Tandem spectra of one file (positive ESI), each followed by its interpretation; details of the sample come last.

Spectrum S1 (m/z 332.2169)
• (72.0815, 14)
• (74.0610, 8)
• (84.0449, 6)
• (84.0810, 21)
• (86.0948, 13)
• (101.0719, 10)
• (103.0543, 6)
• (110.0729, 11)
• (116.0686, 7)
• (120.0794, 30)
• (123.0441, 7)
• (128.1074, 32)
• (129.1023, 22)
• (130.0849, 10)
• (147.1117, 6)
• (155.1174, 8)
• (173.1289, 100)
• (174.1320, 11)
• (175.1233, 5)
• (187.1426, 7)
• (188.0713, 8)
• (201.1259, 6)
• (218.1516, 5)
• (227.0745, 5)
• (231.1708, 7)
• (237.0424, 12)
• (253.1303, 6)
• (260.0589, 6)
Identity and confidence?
C15H30N3O5+; most likely C15H29N3O5 as [M+H]+. No structure assigned. (p = 0.95). RT = 221 s.
Peak formulas, by exact mass: 231.1708: C11H23N2O3+ (C4H7NO2 lost) | 175.1233: C11H15N2+ (C4H15NO5 lost) | 173.1289: C8H17N2O2+ (C7H13NO3 lost) | 155.1174: C8H15N2O+ (C7H15NO4 lost) | 147.1117: C6H15N2O2+ (C9H15NO3 lost) | 129.1023: C6H13N2O+ | 128.1074: C7H14NO+ | 123.0441: C7H7O2+ | 103.0543: C8H7+ | 84.0810: C5H10N+ | 84.0449: C4H6NO+ | 72.0815: C4H10N+
Chance of each structure for C15H29N3O5 [M+H]+: 19% Thr-Val-Ile, CCC(C)C(NC(=O)C(NC(=O)C(N)C(C)O)C(C)C)C(=O)O | 17% Thr-Val-Leu, CC(C)CC(NC(=O)C(NC(=O)C(N)C(C)O)C(C)C)C(=O)O | 64% something else

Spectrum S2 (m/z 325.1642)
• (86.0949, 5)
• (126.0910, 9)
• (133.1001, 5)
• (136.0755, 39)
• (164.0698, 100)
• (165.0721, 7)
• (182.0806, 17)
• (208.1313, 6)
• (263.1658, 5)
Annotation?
Low-mass fragments fit 136.0755 C8H10NO+, 126.0910 C7H12NO+. Often a marker: 136.0755 (tyrosine immonium); isomers are possible. RT = 256 s

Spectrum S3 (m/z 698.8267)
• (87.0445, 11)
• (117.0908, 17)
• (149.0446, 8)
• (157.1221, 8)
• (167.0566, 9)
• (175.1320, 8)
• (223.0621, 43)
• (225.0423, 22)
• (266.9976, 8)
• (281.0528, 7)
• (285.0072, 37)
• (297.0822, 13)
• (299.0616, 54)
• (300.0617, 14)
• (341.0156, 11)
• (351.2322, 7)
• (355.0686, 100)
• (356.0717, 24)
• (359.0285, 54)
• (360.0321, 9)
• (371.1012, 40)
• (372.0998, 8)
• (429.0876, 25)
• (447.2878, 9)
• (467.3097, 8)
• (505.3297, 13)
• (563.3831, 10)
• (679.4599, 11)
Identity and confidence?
Likely siloxane background ion. (p = 0.95). RT = 597 s

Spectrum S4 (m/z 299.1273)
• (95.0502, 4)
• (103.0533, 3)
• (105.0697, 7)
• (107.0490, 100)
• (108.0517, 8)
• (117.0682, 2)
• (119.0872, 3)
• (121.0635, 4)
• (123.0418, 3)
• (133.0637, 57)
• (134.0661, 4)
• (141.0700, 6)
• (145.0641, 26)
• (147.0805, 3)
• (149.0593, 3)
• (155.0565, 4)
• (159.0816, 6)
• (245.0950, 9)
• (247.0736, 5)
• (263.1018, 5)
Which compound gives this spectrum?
Tentative composition C18H19O4+. This ion alone may not settle the call. (p = 0.90). RT = 312 s.
Peak formulas, by exact mass: 245.0950: C18H13O+ (3 H2O lost) | 145.0641: C10H9O+ (C8H10O3 lost) | 141.0700: C11H9+ (C7H10O4 lost) | 133.0637: C9H9O+ (C9H10O3 lost) | 107.0490: C7H7O+ (C11H12O3 lost) | 105.0697: C8H9+ (C10H10O4 lost)

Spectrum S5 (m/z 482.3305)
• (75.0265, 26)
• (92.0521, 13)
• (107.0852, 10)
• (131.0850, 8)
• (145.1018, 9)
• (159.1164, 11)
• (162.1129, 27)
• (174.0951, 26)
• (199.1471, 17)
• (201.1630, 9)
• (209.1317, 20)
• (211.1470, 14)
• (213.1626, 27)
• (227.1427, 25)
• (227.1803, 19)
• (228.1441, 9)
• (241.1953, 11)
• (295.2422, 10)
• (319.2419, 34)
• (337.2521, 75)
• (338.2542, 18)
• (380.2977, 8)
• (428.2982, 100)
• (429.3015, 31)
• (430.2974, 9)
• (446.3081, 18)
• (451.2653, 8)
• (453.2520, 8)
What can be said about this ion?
Tentatively CSCCNC(=O)CCC(C)C1CCC2C3C(O)CC4CC(O)CCC4(C)C3CC(O)C12C (C27H47NO4S, [M+H]+). (p = 0.52). RT = 363 s.
Peak formulas, by exact mass: 446.3081: C27H44NO2S+ (2 H2O lost) | 430.2974: C23H44NO4S+ (C4H4 lost) | 428.2982: C27H42NOS+ (3 H2O lost) | 380.2977: C23H42NOS+ (C4H6O3 lost) | 337.2521: C24H33O+ (C3H15NO3S lost) | 319.2419: C24H31+ (C3H17NO4S lost) | 241.1953: C18H25+ | 227.1427: C16H19O+ | 213.1626: C16H21+ | 211.1470: C16H19+ | 209.1317: C16H17+ | 201.1630: C15H21+ | 199.1471: C15H19+ | 174.0951: C8H16NOS+ | 162.1129: C7H16NO3+ | 159.1164: C12H15+ | 145.1018: C11H13+ | 131.0850: C10H11+ | 107.0852: C8H11+ | 92.0521: C3H10NS+ | 75.0265: C3H7S+
Chance of each structure for C27H47NO4S [M+H]+: 52% CSCCNC(=O)CCC(C)C1CCC2C3C(O)CC4CC(O)CCC4(C)C3CC(O)C12C | 9% CSCCNC(=O)CCC(C)C1CCC2C3C(O)C(O)C4CC(O)CCC4(C)C3CCC12C | 39% something else

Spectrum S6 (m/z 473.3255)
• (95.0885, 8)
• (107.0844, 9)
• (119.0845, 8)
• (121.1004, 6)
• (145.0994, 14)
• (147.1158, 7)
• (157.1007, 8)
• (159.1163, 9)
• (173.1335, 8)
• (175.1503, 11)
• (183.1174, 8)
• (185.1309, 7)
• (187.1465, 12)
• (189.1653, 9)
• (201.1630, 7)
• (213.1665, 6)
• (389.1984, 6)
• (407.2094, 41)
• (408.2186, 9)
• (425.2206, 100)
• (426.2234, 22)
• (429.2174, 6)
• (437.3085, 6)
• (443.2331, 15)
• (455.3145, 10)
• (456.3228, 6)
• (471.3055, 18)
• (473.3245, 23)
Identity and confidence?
Composition C29H45O5+; not identified further. This scan alone may not settle the call. Much of the strong signal is not assigned to this ion. RT = 342 s

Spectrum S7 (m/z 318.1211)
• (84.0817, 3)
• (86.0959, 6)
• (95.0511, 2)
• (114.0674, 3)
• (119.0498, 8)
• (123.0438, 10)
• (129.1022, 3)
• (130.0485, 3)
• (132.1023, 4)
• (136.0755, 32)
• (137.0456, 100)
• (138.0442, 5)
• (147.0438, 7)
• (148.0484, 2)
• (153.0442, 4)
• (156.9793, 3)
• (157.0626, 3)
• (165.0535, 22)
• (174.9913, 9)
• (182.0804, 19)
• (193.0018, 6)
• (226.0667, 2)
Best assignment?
Low-mass fragments fit 137.0456 C5H5N4O+, 136.0755 C8H10NO+, 123.0438 C7H7O2+, 86.0959 C5H12N+. Often a marker: 136.0755 (tyrosine immonium); isomers are possible. RT = 32 s

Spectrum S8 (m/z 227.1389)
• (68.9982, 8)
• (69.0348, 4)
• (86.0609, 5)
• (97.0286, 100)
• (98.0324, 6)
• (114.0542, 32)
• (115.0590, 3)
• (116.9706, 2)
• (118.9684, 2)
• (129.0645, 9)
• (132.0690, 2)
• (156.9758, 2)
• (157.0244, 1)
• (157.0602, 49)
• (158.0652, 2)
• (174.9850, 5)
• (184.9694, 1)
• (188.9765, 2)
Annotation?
C11H19N2O3+; most likely C11H18N2O3 as [M+H]+. No structure assigned. The call may need more than this one scan. (p = 0.70). RT = 1 s.
Peak formulas, by exact mass: 157.0602: C6H9N2O3+ (C5H10 lost) | 114.0542: C5H8NO2+ (C6H11NO lost) | 97.0286: C5H5O2+ (C6H14N2O lost)
Chance of each structure for C11H18N2O3 [M+H]+: 30% pentobarbital, CCCC(C)C1(CC)C(=O)NC(=O)NC1=O | 4% 5-ethyl-5-pentan-3-yl-1,3-diazinane-2,4,6-trione, CCC(CC)C1(CC)C(=O)NC(=O)NC1=O | 4% Amobarbital, CCC1(CCC(C)C)C(=O)N=C(O)NC1=O | 4% 5-ethyl-1-pentan-2-yl-1,3-diazinane-2,4,6-trione, CCCC(C)N1C(=O)NC(=O)C(CC)C1=O | 58% something else

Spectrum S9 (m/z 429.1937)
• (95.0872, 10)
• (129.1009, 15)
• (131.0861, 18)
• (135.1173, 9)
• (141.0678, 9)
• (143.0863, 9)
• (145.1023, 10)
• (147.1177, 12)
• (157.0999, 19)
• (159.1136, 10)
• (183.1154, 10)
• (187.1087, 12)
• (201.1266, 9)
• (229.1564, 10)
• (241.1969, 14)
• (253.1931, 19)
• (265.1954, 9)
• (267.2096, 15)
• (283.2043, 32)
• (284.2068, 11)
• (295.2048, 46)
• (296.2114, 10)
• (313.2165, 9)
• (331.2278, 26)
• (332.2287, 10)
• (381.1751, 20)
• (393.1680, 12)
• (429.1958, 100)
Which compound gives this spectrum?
Unknown. RT = 239 s

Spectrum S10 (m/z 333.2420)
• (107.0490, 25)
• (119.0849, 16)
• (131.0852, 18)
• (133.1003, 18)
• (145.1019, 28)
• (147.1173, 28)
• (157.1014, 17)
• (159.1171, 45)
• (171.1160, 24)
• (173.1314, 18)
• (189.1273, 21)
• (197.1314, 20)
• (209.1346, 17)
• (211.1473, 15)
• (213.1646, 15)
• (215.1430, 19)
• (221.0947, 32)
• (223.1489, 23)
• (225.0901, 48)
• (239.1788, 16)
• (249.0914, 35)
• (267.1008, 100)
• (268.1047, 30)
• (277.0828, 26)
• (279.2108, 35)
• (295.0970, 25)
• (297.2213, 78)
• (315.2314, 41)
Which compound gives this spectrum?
C21H33O3+; most likely C21H32O3 as [M+H]+. No structure assigned. Likely class: Steroids and steroid derivatives. (p = 0.81). RT = 269 s.
Peak formulas, by exact mass: 315.2314: C21H31O2+ (H2O lost) | 297.2213: C21H29O+ (2 H2O lost) | 279.2108: C21H27+ (3 H2O lost) | 239.1788: C18H23+ (C3H10O3 lost) | 215.1430: C15H19O+ (C6H14O2 lost) | 189.1273: C13H17O+ (C8H16O2 lost) | 173.1314: C13H17+ (C8H16O3 lost) | 171.1160: C13H15+ (C8H18O3 lost) | 159.1171: C12H15+ (C9H18O3 lost) | 157.1014: C12H13+ (C9H20O3 lost) | 147.1173: C11H15+ (C10H18O3 lost) | 145.1019: C11H13+ (C10H20O3 lost) | 133.1003: C10H13+ | 131.0852: C10H11+ | 119.0849: C9H11+ | 107.0490: C7H7O+

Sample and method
Organism: Rattus norvegicus
Mass spectrometer: impact
Study design: Untargeted LC-MS/MS metabolomics of rat cecal contents arranged in a 96-deep-well plate, with blank wells interleaved between samples.
Sample metadata: method: C18 reversed-phase UHPLC, positive mode, Bruker maXis Impact; material: cecal content
MassIVE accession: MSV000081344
